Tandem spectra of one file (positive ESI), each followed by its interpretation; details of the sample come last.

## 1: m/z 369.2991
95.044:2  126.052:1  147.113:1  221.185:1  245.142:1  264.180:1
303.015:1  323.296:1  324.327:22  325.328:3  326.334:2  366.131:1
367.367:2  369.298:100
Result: Ion formula probably C20H42NaO4+. Another ion of the same compound would help confirm this. Elutes at 5.3 min.

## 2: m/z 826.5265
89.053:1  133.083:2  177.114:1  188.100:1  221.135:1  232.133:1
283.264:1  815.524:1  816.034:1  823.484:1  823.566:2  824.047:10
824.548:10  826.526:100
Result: Composition C46H78NNaO8P+; not identified further. Another ion of the same compound would help confirm this. Elutes at 5.4 min.

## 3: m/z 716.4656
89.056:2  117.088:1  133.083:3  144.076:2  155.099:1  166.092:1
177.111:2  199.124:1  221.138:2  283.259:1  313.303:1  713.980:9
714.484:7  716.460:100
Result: Ion formula probably C34H70NO12S+. A better scan would help confirm this. Elutes at 5.4 min.

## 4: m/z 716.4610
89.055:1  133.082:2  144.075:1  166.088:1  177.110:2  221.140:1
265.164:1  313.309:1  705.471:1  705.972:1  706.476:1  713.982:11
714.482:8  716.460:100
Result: Ion formula probably C34H70NO12S+. A better scan would help confirm this. Elutes at 5.4 min.

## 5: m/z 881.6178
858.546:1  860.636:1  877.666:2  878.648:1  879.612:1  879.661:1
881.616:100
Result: Ion formula probably C44H90NaO15+. Another ion of the same compound would help confirm this. Elutes at 5.6 min.

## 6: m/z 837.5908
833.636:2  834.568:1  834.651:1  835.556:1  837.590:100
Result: Ion formula probably C42H86NaO14+. Another ion of the same compound would help confirm this. Elutes at 5.6 min.

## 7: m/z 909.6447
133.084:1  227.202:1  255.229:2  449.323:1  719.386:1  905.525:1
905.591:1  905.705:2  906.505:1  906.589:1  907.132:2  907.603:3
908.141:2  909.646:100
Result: Ion formula probably C46H94NaO15+. Another ion of the same compound would help confirm this. Elutes at 5.6 min.

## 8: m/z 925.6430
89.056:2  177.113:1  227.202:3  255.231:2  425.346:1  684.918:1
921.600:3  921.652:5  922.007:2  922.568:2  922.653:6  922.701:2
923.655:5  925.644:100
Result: Ion formula probably C46H94NaO16+. Another ion of the same compound would help confirm this. Elutes at 5.6 min.

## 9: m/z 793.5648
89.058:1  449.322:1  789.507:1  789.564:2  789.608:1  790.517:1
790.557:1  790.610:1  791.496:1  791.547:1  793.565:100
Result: Composition C40H82NaO13+; not identified further. Another ion of the same compound would help confirm this. Elutes at 5.6 min.

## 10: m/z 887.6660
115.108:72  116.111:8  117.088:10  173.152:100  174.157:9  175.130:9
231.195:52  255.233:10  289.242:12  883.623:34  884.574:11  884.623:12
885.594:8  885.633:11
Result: Ion formula probably C46H95O15+. Elutes at 5.6 min.

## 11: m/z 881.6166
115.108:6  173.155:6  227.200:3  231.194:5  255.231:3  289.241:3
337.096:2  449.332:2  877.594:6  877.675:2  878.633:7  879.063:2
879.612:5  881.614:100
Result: Ion formula probably C44H90NaO15+. Another ion of the same compound would help confirm this. Elutes at 5.6 min.

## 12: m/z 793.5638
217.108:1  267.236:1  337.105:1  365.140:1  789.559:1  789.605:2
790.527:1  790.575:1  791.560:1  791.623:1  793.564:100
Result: Composition C40H82NaO13+; not identified further. Another ion of the same compound would help confirm this. Elutes at 5.6 min.

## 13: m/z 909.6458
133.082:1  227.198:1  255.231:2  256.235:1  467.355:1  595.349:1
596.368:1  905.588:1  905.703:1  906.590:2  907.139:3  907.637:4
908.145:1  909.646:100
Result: Ion formula probably C46H94NaO15+. Another ion of the same compound would help confirm this. Elutes at 5.6 min.

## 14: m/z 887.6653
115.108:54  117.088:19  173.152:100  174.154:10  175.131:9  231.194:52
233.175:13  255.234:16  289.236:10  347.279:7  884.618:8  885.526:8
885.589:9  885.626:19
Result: Ion formula probably C46H95O15+. Class: Organooxygen compounds. A better scan would help confirm this. Elutes at 5.6 min.
Candidates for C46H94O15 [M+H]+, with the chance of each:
  CCCCOCC(C)OCC(C)OCC(C)OCC(C)OCC(C)OCC(C)OCC(C)OCC(C)OCC(C)OCC(C)OCC(C)OCC(C)OCC(C)OCC(C)O, p=0.20
  CCCCOC(C)COC(C)COC(C)COC(C)COC(C)COC(C)COC(C)COC(C)COC(C)COC(C)COC(C)COC(C)COC(C)COC(C)CO, p=0.17
  not listed, p=0.63
Fragment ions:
  173.152 C10H21O2+
  175.131 C9H19O3+
  231.194 C13H27O3+
  233.175 C12H25O4+
  289.236 C16H33O4+
  347.279 C19H39O5+

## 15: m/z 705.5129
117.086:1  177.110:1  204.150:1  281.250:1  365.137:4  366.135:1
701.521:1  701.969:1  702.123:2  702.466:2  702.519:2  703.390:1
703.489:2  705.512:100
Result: Ion formula probably C36H74NaO11+. Another ion of the same compound would help confirm this. Elutes at 5.6 min.

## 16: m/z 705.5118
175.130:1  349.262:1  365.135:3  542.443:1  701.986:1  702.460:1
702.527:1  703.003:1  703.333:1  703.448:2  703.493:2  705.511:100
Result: Ion formula probably C36H74NaO11+. Another ion of the same compound would help confirm this. Elutes at 5.6 min.

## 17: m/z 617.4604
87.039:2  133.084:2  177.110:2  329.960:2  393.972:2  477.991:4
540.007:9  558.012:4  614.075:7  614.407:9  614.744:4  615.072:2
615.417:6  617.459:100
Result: Composition C32H66NaO9+; not identified further. Another ion of the same compound would help confirm this. Elutes at 5.7 min.

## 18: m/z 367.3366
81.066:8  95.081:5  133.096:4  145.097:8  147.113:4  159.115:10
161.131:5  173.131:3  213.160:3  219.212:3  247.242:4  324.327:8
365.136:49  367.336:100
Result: Ion formula probably C27H43+. Elutes at 5.7 min.

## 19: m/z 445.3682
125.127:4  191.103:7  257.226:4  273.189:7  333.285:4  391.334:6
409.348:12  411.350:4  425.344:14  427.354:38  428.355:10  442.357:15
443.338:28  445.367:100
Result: Ion formula probably C29H49O3+. Elutes at 5.7 min.

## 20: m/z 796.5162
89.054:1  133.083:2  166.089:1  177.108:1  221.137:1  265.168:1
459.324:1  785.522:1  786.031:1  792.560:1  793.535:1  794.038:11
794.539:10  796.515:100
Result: Ion formula probably C45H76NNaO7P+. Another ion of the same compound would help confirm this. Elutes at 5.7 min.

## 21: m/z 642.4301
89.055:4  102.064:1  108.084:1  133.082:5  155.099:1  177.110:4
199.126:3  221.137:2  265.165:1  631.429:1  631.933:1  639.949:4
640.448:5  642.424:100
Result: By mass alone: 102.064 C3H8N3O+. Elutes at 5.8 min.

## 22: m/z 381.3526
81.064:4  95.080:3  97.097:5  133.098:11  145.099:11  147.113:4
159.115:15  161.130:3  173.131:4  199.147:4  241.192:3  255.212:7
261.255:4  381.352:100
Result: Ion formula probably C28H45+. A better scan would help confirm this. Elutes at 5.8 min.
Fragment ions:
  145.099 C11H13+
  159.115 C12H15+
  161.130 C12H17+
  173.131 C13H17+
  199.147 C15H19+
  241.192 C18H25+
  255.212 C19H27+
  261.255 C19H33+
  381.352 C28H45+ (precursor)

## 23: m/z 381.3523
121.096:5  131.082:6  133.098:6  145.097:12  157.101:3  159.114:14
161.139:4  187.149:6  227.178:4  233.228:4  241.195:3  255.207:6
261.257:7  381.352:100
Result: Ion formula probably C28H45+. A better scan would help confirm this. Elutes at 5.8 min.

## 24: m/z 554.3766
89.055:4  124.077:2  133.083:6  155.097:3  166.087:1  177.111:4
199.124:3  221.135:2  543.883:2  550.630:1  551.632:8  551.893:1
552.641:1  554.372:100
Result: By mass alone: 124.077 C7H10NO+. Elutes at 5.9 min.

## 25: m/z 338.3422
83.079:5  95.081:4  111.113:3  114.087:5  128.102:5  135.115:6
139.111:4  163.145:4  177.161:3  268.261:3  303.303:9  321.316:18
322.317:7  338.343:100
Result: Likely the lipid FA 22:1 amide (C22H43NO, [M+H]+). Elutes at 5.9 min.

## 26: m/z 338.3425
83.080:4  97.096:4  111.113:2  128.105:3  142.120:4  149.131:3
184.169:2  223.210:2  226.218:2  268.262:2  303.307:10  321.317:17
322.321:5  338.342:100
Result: Likely the lipid FA 22:1 amide (C22H43NO, [M+H]+). Elutes at 5.9 min.

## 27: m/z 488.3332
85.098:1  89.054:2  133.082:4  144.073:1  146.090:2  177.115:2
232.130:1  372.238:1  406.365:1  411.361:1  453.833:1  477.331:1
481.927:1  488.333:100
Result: By mass alone: 146.090 C5H12N3O2+. Elutes at 5.9 min.

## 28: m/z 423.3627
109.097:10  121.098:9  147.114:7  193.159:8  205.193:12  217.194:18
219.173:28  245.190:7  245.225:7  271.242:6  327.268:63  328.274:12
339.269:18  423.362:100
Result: Likely formula C30H46O ([M+H]+, ion C30H47O+). Elutes at 6.0 min.
Fragment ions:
  193.159 C13H21O+
  205.193 C15H25+
  217.194 C16H25+
  219.173 C15H23O+
  245.190 C17H25O+
  245.225 C18H29+
  271.242 C20H31+
  327.268 C23H35O+ (C7H12 lost)
  339.269 C24H35O+ (C6H12 lost)
  423.362 C30H47O+ (precursor)

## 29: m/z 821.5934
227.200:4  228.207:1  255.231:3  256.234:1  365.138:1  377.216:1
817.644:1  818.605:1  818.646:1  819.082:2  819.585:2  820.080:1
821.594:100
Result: Ion formula probably C42H86NaO13+. Another ion of the same compound would help confirm this. Elutes at 6.0 min.

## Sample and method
Organism: Homo sapiens
MS platform: maXis
Clinical group: healthy
Material: skin
Study: DrugMetabolism
